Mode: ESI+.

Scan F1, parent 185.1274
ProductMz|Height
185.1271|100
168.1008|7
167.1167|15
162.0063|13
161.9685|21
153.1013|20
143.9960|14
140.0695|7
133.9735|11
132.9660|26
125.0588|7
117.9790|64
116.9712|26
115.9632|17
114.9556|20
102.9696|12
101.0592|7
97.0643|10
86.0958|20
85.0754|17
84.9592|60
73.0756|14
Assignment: Tentative composition C9H17N2O2+. This ion alone may not settle the call. Much of the strong signal is not assigned to this ion. RT = 1.3 min

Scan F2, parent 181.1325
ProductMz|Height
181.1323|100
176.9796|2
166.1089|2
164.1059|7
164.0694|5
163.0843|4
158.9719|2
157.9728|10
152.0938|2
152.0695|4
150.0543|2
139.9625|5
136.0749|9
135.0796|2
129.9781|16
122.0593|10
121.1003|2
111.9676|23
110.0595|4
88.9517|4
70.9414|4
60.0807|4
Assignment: Tentative composition C10H17N2O+. The call may need more than this one scan. RT = 1.3 min

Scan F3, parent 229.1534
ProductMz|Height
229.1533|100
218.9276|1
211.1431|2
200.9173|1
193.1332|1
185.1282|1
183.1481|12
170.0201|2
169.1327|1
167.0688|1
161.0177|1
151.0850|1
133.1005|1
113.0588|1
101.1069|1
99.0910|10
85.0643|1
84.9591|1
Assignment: Likely formula C11H20N2O3 ([M+H]+, ion C11H21N2O3+). Estimated probability 0.89. RT = 1.3 min.
Peak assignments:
229.1533 = C11H21N2O3+ precursor
211.1431 = C11H19N2O2+ (loss of H2O)
193.1332 = C11H17N2O+ (loss of 2 H2O)
185.1282 = C9H17N2O2+ (loss of C2H4O)
183.1481 = C10H19N2O+ (loss of CH2O2)
169.1327 = C9H17N2O+ (loss of C2H4O2)
151.0850 = C8H11N2O+ (loss of C3H10O2)
133.1005 = C10H13+ (loss of CH8N2O3)
113.0588 = C6H9O2+
101.1069 = C5H13N2+
99.0910 = C5H11N2+
85.0643 = C5H9O+

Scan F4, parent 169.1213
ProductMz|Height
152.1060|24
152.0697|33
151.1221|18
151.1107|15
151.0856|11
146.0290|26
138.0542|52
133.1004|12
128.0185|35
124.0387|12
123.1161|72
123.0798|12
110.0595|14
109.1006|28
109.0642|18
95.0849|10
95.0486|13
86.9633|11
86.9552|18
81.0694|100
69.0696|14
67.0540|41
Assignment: Mass differences fit H2O to 151.1107, CH2O2 to 123.1161, C2H6O to 123.0798, C2H4O2 to 109.1006. Low-mass fragments fit 151.1107 C10H15O+, 123.1161 C9H15+, 123.0798 C8H11O+, 110.0595 C6H8NO+, 109.1006 C8H13+, 109.0642 C7H9O+, 95.0849 C7H11+, 95.0486 C6H7O+, 81.0694 C6H9+, 69.0696 C5H9+, 67.0540 C5H7+. No confident formula. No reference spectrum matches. RT = 1.3 min

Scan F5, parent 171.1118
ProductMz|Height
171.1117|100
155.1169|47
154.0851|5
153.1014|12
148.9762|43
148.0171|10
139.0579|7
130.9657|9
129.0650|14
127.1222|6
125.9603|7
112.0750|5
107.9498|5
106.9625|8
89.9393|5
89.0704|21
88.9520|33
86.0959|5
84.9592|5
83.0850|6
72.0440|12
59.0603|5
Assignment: Likely formula C8H14N2O2 ([M+H]+, ion C8H15N2O2+). RT = 1.4 min

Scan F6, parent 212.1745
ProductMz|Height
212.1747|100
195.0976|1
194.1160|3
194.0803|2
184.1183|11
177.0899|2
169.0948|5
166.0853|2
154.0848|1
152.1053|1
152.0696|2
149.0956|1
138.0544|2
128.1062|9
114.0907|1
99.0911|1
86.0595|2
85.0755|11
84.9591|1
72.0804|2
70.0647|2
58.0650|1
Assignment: Low-mass fragments fit 128.1062 C7H14NO+, 114.0907 C6H12NO+, 99.0911 C5H11N2+, 86.0595 C4H8NO+, 85.0755 C4H9N2+, 72.0804 C4H10N+, 70.0647 C4H8N+, 58.0650 C3H8N+. No confident formula. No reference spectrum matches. RT = 1.4 min

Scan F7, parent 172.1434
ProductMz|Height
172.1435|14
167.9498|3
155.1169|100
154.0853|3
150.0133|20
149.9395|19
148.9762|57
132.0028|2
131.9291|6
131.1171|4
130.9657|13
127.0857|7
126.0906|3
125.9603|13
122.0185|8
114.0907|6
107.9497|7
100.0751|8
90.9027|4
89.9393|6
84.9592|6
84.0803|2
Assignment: Ion formula C8H18N3O+; adduct and structure open. Much of the strong signal is not assigned to this ion. RT = 1.4 min

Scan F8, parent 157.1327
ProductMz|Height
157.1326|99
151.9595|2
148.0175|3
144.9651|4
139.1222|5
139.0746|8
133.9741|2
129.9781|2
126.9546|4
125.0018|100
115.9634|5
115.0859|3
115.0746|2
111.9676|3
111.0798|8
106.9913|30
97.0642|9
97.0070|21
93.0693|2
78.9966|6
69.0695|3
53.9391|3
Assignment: Tentative composition C8H17N2O+. The call may need more than this one scan. Much of the strong signal is not assigned to this ion. RT = 1.5 min

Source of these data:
Listed for the study as a whole: environmental samples, Synechococcus
Instrument: Q Exactive Plus
Preparation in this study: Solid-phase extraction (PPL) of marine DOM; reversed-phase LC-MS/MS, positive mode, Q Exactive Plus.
Run details: method: positive mode MS2, Q Exactive Plus; material: algal extract
Dataset: DOM Inter-Laboratory-LCMS-2021-Lab030
